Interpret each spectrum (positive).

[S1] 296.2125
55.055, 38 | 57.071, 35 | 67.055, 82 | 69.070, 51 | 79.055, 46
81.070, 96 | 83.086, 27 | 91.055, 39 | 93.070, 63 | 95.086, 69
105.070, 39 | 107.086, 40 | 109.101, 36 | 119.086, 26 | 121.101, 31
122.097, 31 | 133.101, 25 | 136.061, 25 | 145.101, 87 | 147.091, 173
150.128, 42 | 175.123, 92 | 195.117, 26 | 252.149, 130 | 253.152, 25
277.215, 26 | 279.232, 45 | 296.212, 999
Ranked ion formulas (unconfirmed): C19H26N3+ 0.60. Top candidate: [M+H]+ of C19H25N3. Assuming C19H26N3+: main product ions: 252.149 C16H18N3+, 195.117 C15H15+, 175.123 C11H15N2+, 150.128 C10H16N+, 147.091 C9H11N2+, 145.101 C11H13+, 133.101 C10H13+, 122.097 C8H12N+, 121.101 C9H13+, 119.086 C9H11+, 109.101 C8H13+, 107.086 C8H11+, 105.070 C8H9+, 95.086 C7H11+, 93.070 C7H9+, 91.055 C7H7+, 83.086 C6H11+, 81.070 C6H9+, 79.055 C6H7+, 69.070 C5H9+, 67.055 C5H7+, 57.071 C4H9+, 55.055 C4H7+. Retention time: 2.6 min.

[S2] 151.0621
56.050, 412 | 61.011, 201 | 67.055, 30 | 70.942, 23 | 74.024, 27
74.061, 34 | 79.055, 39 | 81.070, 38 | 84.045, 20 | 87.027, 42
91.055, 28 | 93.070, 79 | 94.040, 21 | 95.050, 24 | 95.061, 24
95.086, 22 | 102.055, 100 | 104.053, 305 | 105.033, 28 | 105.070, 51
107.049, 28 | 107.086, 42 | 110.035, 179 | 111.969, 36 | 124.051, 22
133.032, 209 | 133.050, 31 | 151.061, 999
Composition C6H7N4O+; not identified further. Retention time: 2.6 min.

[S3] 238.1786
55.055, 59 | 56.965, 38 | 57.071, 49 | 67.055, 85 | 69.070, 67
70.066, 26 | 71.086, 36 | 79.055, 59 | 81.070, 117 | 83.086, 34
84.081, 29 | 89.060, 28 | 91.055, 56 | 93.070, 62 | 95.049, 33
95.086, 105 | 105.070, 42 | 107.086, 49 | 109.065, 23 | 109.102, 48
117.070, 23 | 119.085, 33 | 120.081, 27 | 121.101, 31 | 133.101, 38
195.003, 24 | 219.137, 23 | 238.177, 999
Best ion formula, uncertain: C12H25NNaO2+. This ion alone may not settle the call. Retention time: 2.6 min.
Peaks: m/z 55.055 C4H7+ (loss of C8H18NNaO2) | m/z 57.071 C4H9+ (loss of C8H16NNaO2) | m/z 67.055 C5H7+ (loss of C7H18NNaO2) | m/z 69.070 C5H9+ (loss of C7H16NNaO2) | m/z 70.066 C4H8N+ (loss of C8H17NaO2) | m/z 71.086 C5H11+ (loss of C7H14NNaO2) | m/z 79.055 C6H7+ (loss of C6H18NNaO2) | m/z 81.070 C6H9+ (loss of C6H16NNaO2) | m/z 83.086 C6H11+ (loss of C6H14NNaO2) | m/z 84.081 C5H10N+ (loss of C7H15NaO2) | m/z 91.055 C7H7+ (loss of C5H18NNaO2) | m/z 93.070 C7H9+ (loss of C5H16NNaO2) | m/z 95.049 C6H7O+ (loss of C6H18NNaO) | m/z 95.086 C7H11+ (loss of C5H14NNaO2) | m/z 105.070 C8H9+ (loss of C4H16NNaO2) | m/z 107.086 C8H11+ (loss of C4H14NNaO2) | m/z 109.065 C7H9O+ (loss of C5H16NNaO) | m/z 109.102 C8H13+ (loss of C4H12NNaO2) | m/z 119.085 C9H11+ (loss of C3H14NNaO2) | m/z 121.101 C9H13+ (loss of C3H12NNaO2) | m/z 133.101 C10H13+ (loss of C2H12NNaO2) | m/z 238.177 precursor

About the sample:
Species: Mus musculus
MS platform: Q Exactive Plus
Sample metadata: time: 10 days of treatment; intestine segment position: C; health: acute Chagas disease (T. cruzi infected); material: large intestine tissue; treatment: carnitine
Dataset: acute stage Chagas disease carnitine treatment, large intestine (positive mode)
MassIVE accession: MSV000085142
